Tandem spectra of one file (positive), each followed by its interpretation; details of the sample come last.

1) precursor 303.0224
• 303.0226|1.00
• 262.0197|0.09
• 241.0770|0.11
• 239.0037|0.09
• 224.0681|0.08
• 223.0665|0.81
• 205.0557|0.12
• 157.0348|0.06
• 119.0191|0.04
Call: Ranked ion formulas (unconfirmed): C14H8FN2O3S+ 0.74. Top candidate: [M+H]+ of C14H7FN2O3S. Losses from the precursor: SO3 to 223.0665. RT = 0.4 min

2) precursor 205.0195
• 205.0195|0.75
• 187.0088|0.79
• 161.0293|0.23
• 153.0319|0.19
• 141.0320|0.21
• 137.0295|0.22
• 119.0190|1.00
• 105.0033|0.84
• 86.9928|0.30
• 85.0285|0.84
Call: Losses from the precursor: H2O to 187.0088, CO2 to 161.0293, C3H2O3 to 119.0190. RT = 0.4 min

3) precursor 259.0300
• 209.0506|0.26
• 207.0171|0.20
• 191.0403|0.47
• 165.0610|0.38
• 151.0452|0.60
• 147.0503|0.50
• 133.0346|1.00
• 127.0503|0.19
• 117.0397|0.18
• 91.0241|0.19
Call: Not annotated. RT = 0.5 min

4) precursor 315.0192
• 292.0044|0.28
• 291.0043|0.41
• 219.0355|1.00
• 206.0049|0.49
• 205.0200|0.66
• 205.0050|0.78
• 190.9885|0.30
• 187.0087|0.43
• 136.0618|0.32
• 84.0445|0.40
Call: Ranked ion formulas (unconfirmed): C12H12ClN2O4S+ 0.19. Fragments with one fitting formula: 84.0445 C4H6NO+. RT = 0.5 min

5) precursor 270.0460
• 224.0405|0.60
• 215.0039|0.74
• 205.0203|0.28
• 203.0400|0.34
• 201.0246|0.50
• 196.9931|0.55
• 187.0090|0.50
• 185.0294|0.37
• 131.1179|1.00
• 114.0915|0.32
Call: Losses from the precursor: CH2O2 to 224.0405. RT = 0.5 min

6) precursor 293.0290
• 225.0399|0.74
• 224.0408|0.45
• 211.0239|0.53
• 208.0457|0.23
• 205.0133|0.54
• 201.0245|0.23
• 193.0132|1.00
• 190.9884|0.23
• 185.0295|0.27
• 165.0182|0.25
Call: Ion formula probably C13H9O8+. RT = 0.5 min.
Fragment ions: 211.0239: C9H7O6+ (loss of C4H2O2); 193.0132: C9H5O5+ (loss of C4H4O3); 165.0182: C8H5O4+ (loss of C5H4O4)

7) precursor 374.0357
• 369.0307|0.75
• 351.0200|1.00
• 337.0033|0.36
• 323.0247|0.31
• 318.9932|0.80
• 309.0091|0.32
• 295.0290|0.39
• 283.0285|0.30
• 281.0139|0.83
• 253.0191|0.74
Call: No confident match or formula. RT = 0.5 min

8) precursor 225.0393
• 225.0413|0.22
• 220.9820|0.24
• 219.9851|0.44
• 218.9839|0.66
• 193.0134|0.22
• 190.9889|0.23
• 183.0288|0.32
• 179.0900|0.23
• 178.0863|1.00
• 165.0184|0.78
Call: Ion C10H9O6+, likely [M+H]+ of C10H8O6; structure open. Some main peaks are unassigned, so the spectrum may be mixed. RT = 0.6 min

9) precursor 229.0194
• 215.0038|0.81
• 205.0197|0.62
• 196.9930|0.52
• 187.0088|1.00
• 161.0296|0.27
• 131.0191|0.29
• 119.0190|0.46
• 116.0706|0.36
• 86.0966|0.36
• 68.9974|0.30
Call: Losses from the precursor: CH4O to 196.9930, C2H2O to 187.0088. RT = 0.6 min

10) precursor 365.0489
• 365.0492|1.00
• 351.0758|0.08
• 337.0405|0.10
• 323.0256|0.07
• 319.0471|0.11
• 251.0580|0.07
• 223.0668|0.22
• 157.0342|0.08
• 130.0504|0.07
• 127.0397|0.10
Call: Composition C14H14NaO10+; not identified further. This ion alone may not settle the call. RT = 0.6 min

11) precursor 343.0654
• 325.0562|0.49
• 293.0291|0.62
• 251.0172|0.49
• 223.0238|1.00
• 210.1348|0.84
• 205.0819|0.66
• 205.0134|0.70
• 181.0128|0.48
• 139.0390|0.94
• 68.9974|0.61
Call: Losses from the precursor: H2O to 325.0562, C6H10O5 to 181.0128. RT = 0.6 min

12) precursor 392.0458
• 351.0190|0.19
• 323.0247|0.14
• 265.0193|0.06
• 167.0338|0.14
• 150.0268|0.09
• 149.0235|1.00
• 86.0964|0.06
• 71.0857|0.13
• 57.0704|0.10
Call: Ranked ion formulas (unconfirmed): C13H14NO13+ 0.88; C17H15ClN3O4S+ 0.10. If C13H14NO13+: assigned ions: 351.0190 C11H11O13+, 323.0247 C10H11O12+, 265.0193 C8H9O10+, 167.0338 C8H7O4+, 149.0235 C8H5O3+, 57.0704 C4H9+. RT = 0.6 min

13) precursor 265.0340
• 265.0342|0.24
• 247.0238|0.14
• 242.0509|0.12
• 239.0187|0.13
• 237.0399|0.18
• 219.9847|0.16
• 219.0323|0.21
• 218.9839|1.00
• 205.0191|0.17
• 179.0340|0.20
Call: Ion formula probably C12H9O7+. Some main peaks are unassigned, so the spectrum may be mixed. RT = 0.6 min

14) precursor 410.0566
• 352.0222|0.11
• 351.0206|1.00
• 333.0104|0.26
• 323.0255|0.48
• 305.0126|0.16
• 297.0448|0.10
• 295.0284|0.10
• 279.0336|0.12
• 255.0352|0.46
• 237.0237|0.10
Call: Ranked ion formulas (unconfirmed): C13H16NO14+ 0.67; C14H20NO9S2+ 0.27. If C13H16NO14+: fragment formulas: 351.0206 C11H11O13+, 333.0104 C11H9O12+, 323.0255 C10H11O12+, 305.0126 C10H9O11+, 297.0448 C9H13O11+, 295.0284 C9H11O11+, 279.0336 C9H11O10+, 255.0352 C7H11O10+, 237.0237 C7H9O9+. RT = 0.6 min

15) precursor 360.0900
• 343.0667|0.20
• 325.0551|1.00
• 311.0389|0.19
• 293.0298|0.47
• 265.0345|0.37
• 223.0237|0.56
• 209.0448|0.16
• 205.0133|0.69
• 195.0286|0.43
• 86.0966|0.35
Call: Fragments with one fitting formula: 86.0966 C5H12N+. RT = 0.7 min

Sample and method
Source given for the study: environmental samples
Instrument: Q Exactive
Preparation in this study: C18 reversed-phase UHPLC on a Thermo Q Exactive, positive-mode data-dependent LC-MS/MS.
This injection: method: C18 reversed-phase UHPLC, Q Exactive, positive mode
Dataset: EMP 500 Metabolomics
Tags: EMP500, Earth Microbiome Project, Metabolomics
